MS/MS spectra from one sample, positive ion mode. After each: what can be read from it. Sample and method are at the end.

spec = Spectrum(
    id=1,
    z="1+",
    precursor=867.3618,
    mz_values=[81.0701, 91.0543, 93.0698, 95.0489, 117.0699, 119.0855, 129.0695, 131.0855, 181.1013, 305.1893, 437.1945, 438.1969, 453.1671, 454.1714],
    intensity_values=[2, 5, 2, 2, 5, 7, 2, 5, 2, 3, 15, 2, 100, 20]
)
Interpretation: By mass alone: 119.0855 C9H11+, 117.0699 C9H9+, 91.0543 C7H7+. Retention 3.7 min.

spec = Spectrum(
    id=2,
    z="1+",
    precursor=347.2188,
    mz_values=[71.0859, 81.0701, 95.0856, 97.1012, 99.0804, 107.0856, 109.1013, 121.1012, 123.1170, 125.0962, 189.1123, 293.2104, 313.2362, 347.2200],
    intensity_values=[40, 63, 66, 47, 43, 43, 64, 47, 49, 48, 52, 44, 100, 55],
    label=["C5H11+", "C6H9+", "C7H11+", "C7H13+", "C6H11O+", "C8H11+", "C8H13+", "C9H13+", "C9H15+", "C8H13O+", "C9H17O4+", "", "", "precursor"]
)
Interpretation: Ion C19H32NaO4+, likely [M+Na]+ of C19H32O4; structure open. A better scan would help confirm this. (p = 0.74). Retention 3.7 min.

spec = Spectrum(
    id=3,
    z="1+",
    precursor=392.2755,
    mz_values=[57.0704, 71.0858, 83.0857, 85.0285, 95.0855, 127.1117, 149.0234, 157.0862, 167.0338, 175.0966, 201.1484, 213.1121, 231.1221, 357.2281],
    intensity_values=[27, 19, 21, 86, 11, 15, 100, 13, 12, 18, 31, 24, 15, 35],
    label=["C4H9+", "C5H11+", "C6H11+", "C4H5O2+", "C7H11+", "C8H15O+", "", "C8H13O3+", "", "C8H15O4+", "C11H21O3+", "C11H17O4+", "", ""]
)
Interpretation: Best ion formula, uncertain: C21H39NNaO4+. Another ion of the same compound would help confirm this. (p = 0.50). Retention 3.7 min.

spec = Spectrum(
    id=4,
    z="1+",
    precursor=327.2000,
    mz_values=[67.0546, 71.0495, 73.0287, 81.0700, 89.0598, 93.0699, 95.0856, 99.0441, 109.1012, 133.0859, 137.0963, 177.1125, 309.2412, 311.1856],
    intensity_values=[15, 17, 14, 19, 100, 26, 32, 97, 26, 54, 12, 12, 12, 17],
    label=["C5H7+", "C4H7O+", "C3H5O2+", "C6H9+", "C4H9O2+ from *CCOCCO", "C7H9+", "C7H11+", "C5H7O2+", "C8H13+", "C6H13O3+ from *CCOCCOCCO", "C9H13O+", "C8H17O4+ from *CCOCCOCCOCCO", "", ""]
)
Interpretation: Likely heptaethylene glycol, OCCOCCOCCOCCOCCOCCOCCO (C14H30O8, [M+H]+). (p = 0.79). Retention 3.7 min.
Ranked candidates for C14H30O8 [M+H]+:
- heptaethylene glycol, OCCOCCOCCOCCOCCOCCOCCO (0.79)
- other (0.21)

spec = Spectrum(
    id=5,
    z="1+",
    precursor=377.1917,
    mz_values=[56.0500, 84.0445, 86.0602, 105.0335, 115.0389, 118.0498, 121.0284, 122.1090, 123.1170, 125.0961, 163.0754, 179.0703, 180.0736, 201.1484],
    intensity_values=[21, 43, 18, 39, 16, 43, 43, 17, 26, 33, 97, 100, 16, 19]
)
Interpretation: By mass alone: 123.1170 C9H15+, 118.0498 C4H8NO3+, 115.0389 C5H7O3+, 86.0602 C4H8NO+, 84.0445 C4H6NO+, 56.0500 C3H6N+. Possible markers: 84.0445 (glutamate or glutamine fragment). Retention 3.8 min.

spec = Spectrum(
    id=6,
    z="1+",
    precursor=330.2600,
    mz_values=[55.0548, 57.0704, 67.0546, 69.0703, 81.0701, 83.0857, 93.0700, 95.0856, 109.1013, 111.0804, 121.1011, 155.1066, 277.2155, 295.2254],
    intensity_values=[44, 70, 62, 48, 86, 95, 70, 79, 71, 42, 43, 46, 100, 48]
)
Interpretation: By mass alone: 121.1011 C9H13+, 109.1013 C8H13+, 95.0856 C7H11+, 93.0700 C7H9+, 83.0857 C6H11+, 81.0701 C6H9+, 69.0703 C5H9+, 67.0546 C5H7+, 57.0704 C4H9+, 55.0548 C4H7+. Retention 3.6 min.

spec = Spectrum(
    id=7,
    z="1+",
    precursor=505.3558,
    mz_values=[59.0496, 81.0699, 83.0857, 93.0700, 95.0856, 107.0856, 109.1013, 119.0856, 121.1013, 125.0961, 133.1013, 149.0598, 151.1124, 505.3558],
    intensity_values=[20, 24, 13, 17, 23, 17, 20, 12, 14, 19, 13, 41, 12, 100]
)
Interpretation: Candidate ion formulas, none certain: C27H53O6S+ 0.25. By mass alone: 151.1124 C10H15O+, 133.1013 C10H13+, 121.1013 C9H13+, 119.0856 C9H11+, 109.1013 C8H13+, 107.0856 C8H11+, 95.0856 C7H11+, 93.0700 C7H9+, 83.0857 C6H11+, 81.0699 C6H9+, 59.0496 C3H7O+. Retention 3.8 min.

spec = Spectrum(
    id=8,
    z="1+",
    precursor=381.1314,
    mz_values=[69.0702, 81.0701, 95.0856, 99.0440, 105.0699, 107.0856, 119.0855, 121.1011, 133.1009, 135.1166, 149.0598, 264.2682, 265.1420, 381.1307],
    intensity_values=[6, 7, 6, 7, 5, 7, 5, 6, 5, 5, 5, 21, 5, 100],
    label=["C5H9+", "C6H9+", "C7H11+", "C5H7O2+", "C8H9+", "C8H11+", "C9H11+", "C9H13+", "C10H13+", "C10H15+", "C9H9O2+", "", "", "precursor"]
)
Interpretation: Ion C20H22NaO6+, likely [M+Na]+ of C20H22O6; structure open. A better scan would help confirm this. (p = 0.72). Retention 3.6 min.

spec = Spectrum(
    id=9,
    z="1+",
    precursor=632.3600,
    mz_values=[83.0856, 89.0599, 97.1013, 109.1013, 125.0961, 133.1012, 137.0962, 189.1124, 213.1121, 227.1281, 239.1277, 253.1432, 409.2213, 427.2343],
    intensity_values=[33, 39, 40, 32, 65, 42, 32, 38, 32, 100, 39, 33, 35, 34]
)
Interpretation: By mass alone: 133.1012 C10H13+, 109.1013 C8H13+, 97.1013 C7H13+, 89.0599 C4H9O2+, 83.0856 C6H11+. Possible markers: 89.0599 (polyethylene glycol unit). Retention 3.7 min.

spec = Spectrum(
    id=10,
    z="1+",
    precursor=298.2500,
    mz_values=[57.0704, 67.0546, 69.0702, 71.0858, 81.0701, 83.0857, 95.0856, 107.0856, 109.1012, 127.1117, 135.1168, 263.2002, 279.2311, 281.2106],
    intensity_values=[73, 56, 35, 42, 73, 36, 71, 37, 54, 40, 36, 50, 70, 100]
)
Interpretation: Candidate ion formulas, none certain: C16H32N3O2+ 0.09. By mass alone: 135.1168 C10H15+, 109.1012 C8H13+, 107.0856 C8H11+, 95.0856 C7H11+, 83.0857 C6H11+, 81.0701 C6H9+, 71.0858 C5H11+, 69.0702 C5H9+, 67.0546 C5H7+, 57.0704 C4H9+. Retention 3.7 min.

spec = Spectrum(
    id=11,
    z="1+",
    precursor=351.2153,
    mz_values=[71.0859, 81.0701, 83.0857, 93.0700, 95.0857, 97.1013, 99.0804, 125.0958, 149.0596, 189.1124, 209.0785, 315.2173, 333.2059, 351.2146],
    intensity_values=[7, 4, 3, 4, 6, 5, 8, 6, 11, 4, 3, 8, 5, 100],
    label=["C5H11+", "C6H9+", "C6H11+", "C7H9+", "C7H11+", "C7H13+", "C6H11O+", "C8H13O+", "C9H9O2+", "C9H17O4+", "", "", "C20H29O4+ loss of H2O", "precursor"]
)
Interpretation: Best ion formula, uncertain: C20H31O5+. A better scan would help confirm this. (p = 0.90). Retention 3.6 min.

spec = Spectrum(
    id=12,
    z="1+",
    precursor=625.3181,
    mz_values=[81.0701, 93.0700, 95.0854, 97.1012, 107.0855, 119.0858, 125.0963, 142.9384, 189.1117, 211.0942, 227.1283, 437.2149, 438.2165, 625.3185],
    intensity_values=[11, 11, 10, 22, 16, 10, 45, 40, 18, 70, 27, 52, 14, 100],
    label=["C6H9+", "C7H9+", "C7H11+", "C7H13+", "C8H11+", "C9H11+", "C8H13O+", "", "C9H17O4+", "C9H16NaO4+", "C12H19O4+", "", "", "precursor"]
)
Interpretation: Best ion formula, uncertain: C30H50NaO12+. Retention 3.7 min.

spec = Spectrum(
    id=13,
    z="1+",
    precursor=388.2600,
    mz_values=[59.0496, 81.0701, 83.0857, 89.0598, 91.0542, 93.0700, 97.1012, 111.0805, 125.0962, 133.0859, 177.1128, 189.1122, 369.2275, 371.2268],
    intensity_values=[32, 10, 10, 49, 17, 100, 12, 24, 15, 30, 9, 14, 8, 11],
    label=["C3H7O+", "C6H9+", "C6H11+", "", "C7H7+", "C7H9+", "C7H13+", "C7H11O+", "C8H13O+", "", "", "", "", ""]
)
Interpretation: Best ion formula, uncertain: C22H34N3O3+. Another ion of the same compound would help confirm this. (p = 0.60). Retention 3.7 min.

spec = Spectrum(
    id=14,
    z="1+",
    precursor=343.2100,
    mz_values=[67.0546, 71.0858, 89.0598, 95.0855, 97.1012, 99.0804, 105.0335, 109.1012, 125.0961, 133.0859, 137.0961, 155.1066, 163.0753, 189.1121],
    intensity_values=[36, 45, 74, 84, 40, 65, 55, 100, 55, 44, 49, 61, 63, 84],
    label=["C5H7+", "C5H11+", "C4H9O2+", "C7H11+", "C7H13+", "C6H11O+", "C7H5O+", "C8H13+", "C8H13O+", "C6H13O3+", "C9H13O+", "C9H15O2+", "C10H11O2+", "C9H17O4+"]
)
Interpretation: Ion C18H31O6+, likely [M+H]+ of C18H30O6; structure open. (p = 0.86). Retention 3.7 min.

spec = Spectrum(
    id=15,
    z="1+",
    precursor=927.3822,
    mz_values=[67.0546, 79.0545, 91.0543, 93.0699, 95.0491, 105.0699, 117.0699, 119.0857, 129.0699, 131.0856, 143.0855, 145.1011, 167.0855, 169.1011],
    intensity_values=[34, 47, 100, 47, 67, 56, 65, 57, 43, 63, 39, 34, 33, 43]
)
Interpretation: By mass alone: 169.1011 C13H13+, 145.1011 C11H13+, 143.0855 C11H11+, 131.0856 C10H11+, 129.0699 C10H9+, 119.0857 C9H11+, 117.0699 C9H9+, 105.0699 C8H9+, 93.0699 C7H9+, 91.0543 C7H7+, 79.0545 C6H7+, 67.0546 C5H7+. Possible markers: 91.0543 (benzyl or tropylium). Retention 3.7 min.

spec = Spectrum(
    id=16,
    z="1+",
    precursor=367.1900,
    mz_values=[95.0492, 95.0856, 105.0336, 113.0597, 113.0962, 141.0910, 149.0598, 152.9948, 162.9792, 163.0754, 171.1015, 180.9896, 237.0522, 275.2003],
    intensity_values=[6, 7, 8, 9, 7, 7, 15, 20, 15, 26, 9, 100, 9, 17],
    label=["C6H7O+", "C7H11+", "C7H5O+", "C6H9O2+", "C7H13O+", "C8H13O2+", "C9H9O2+", "C3H6O5P+", "C4H4O5P+", "C10H11O2+", "C9H15O3+", "C4H6O6P+", "C8H14O6P+", ""]
)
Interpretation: Ion C16H32O7P+, likely [M+H]+ of C16H31O7P; structure open. (p = 0.88). Retention 3.7 min.

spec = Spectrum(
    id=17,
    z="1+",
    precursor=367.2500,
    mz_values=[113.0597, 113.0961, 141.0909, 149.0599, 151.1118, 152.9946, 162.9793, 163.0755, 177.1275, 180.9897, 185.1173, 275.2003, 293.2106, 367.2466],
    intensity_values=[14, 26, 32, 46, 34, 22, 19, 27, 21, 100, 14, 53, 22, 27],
    label=["C6H9O2+", "C7H13O+", "C8H13O2+", "C9H9O2+", "C10H15O+", "", "", "C10H11O2+", "C12H17O+", "", "C10H17O3+", "C18H27O2+ loss of C3H8O3", "C18H29O3+ loss of C3H6O2", "precursor"]
)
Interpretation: Ion C21H35O5+, likely [M+H]+ of C21H34O5; structure open. A better scan would help confirm this. (p = 0.75). Retention 3.7 min.

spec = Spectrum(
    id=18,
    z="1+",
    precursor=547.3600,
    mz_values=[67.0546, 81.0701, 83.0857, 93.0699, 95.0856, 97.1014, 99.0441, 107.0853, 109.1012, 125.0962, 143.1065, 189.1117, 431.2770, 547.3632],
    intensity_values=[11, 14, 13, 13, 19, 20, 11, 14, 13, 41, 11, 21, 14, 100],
    label=["C5H7+", "C6H9+", "C6H11+", "C7H9+", "C7H11+", "C7H13+", "C5H7O2+", "C8H11+", "C8H13+", "C8H13O+", "C8H15O2+", "C9H17O4+", "C24H40NaO5+", "precursor"]
)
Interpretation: Best ion formula, uncertain: C30H52NaO7+. The call may need more than this one scan. (p = 0.56). Retention 3.7 min.

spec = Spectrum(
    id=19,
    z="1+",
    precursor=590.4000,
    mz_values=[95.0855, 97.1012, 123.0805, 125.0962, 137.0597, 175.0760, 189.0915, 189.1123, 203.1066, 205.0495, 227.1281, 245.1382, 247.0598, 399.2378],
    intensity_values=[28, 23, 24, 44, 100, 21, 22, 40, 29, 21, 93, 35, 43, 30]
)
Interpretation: Candidate ion formulas, none certain: C29H56N3O9+ 0.14. By mass alone: 97.1012 C7H13+, 95.0855 C7H11+. Retention 3.6 min.

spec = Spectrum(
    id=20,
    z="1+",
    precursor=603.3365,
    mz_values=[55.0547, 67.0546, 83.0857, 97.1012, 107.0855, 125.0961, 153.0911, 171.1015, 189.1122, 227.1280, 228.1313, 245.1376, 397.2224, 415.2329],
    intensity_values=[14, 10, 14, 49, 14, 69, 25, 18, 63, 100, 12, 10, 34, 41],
    label=["C4H7+", "C5H7+", "C6H11+", "C7H13+", "C8H11+", "C8H13O+", "C9H13O2+", "C9H15O3+", "C9H17O4+", "C12H19O4+", "", "C12H21O5+", "C21H33O7+", "C21H35O8+"]
)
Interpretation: Best ion formula, uncertain: C30H51O12+. Retention 3.7 min.

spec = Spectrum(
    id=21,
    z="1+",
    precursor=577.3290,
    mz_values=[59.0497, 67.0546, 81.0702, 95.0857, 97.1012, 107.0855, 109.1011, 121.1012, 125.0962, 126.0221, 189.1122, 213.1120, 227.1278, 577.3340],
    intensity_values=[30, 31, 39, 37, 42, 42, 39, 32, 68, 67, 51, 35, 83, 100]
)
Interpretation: Candidate ion formulas, none certain: C32H50O7P+ 0.33. By mass alone: 121.1012 C9H13+, 109.1011 C8H13+, 107.0855 C8H11+, 97.1012 C7H13+, 95.0857 C7H11+, 81.0702 C6H9+, 67.0546 C5H7+, 59.0497 C3H7O+. Retention 3.7 min.

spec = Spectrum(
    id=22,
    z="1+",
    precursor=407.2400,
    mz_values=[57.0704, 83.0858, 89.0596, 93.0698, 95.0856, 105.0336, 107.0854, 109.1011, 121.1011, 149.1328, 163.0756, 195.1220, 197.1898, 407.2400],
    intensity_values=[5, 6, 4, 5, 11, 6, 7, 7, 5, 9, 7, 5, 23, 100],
    label=["C4H9+", "C6H11+", "", "C7H9+", "C7H11+", "C7H5O+", "C8H11+", "C8H13+", "C9H13+", "C11H17+", "C10H11O2+", "C8H19O5+", "C13H25O+", "precursor"]
)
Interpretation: Best ion formula, uncertain: C21H36NaO6+. (p = 0.64). Retention 3.7 min.

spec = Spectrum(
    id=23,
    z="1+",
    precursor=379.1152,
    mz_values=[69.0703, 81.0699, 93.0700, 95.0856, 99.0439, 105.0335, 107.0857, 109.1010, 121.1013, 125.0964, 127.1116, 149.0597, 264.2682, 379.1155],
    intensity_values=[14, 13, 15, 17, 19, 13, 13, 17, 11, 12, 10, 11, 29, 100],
    label=["C5H9+", "C6H9+", "C7H9+", "C7H11+", "C5H7O2+", "C7H5O+", "C8H11+", "C8H13+", "C9H13+", "C8H13O+", "C8H15O+", "C9H9O2+", "", "precursor"]
)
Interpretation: Best ion formula, uncertain: C20H20NaO6+. (p = 0.56). Retention 3.7 min.

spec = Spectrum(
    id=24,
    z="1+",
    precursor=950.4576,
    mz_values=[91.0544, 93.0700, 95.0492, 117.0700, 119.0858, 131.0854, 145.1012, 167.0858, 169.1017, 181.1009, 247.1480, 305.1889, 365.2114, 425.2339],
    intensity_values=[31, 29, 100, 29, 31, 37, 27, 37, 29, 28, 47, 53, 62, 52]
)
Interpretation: By mass alone: 169.1017 C13H13+, 145.1012 C11H13+, 131.0854 C10H11+, 119.0858 C9H11+, 117.0700 C9H9+, 93.0700 C7H9+, 91.0544 C7H7+. Possible markers: 91.0544 (benzyl or tropylium). Retention 3.7 min.

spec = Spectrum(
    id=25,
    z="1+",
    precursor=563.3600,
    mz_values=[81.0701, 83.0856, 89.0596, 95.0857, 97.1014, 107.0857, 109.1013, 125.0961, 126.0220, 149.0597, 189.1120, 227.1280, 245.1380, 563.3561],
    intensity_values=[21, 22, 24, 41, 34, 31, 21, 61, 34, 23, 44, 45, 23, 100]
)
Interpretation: By mass alone: 109.1013 C8H13+, 107.0857 C8H11+, 97.1014 C7H13+, 95.0857 C7H11+, 89.0596 C4H9O2+, 83.0856 C6H11+, 81.0701 C6H9+. Possible markers: 89.0596 (polyethylene glycol unit). Retention 3.7 min.

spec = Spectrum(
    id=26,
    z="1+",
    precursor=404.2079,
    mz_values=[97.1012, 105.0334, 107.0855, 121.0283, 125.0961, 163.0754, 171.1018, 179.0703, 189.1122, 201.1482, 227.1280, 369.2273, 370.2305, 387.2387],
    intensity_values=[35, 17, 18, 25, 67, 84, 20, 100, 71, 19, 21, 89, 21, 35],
    label=["C7H13+", "C7H5O+", "C8H11+", "C7H5O2+", "C8H13O+", "C10H11O2+", "C9H15O3+", "C10H11O3+", "C9H17O4+", "C11H21O3+", "C12H19O4+", "", "", ""]
)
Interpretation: Best ion formula, uncertain: C22H30NO6+. A better scan would help confirm this. (p = 0.68). Retention 3.7 min.

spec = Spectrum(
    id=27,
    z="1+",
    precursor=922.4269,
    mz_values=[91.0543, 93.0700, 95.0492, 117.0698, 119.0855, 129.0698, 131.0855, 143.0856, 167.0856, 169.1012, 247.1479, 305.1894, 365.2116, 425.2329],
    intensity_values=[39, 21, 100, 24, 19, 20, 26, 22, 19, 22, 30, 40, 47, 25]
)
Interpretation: By mass alone: 169.1012 C13H13+, 143.0856 C11H11+, 131.0855 C10H11+, 129.0698 C10H9+, 119.0855 C9H11+, 117.0698 C9H9+, 93.0700 C7H9+, 91.0543 C7H7+. Possible markers: 91.0543 (benzyl or tropylium). Retention 3.7 min.

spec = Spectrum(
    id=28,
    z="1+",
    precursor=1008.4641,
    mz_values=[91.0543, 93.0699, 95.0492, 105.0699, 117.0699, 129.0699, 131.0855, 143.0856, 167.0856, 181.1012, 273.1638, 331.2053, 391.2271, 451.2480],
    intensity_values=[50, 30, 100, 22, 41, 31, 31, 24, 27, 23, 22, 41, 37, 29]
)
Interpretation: By mass alone: 143.0856 C11H11+, 131.0855 C10H11+, 129.0699 C10H9+, 117.0699 C9H9+, 105.0699 C8H9+, 93.0699 C7H9+, 91.0543 C7H7+. Possible markers: 91.0543 (benzyl or tropylium). Retention 3.8 min.

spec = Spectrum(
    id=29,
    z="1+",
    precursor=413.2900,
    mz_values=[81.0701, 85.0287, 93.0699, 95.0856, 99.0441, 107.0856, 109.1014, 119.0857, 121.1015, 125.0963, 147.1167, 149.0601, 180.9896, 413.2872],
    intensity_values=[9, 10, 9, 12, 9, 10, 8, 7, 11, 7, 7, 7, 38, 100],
    label=["C6H9+", "C4H5O2+", "C7H9+", "C7H11+", "C5H7O2+", "C8H11+", "C8H13+", "C9H11+", "C9H13+", "C8H13O+", "C11H15+", "C9H9O2+", "", "precursor"]
)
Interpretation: Best ion formula, uncertain: C23H41O6+. A better scan would help confirm this. (p = 0.72). Retention 3.6 min.

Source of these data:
Organism or sample type: Homo sapiens
Instrument: Q Exactive
Material: feces
Extract: ethanol-water (9:1)
Method: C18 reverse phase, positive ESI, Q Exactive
Time: day 4
Accession: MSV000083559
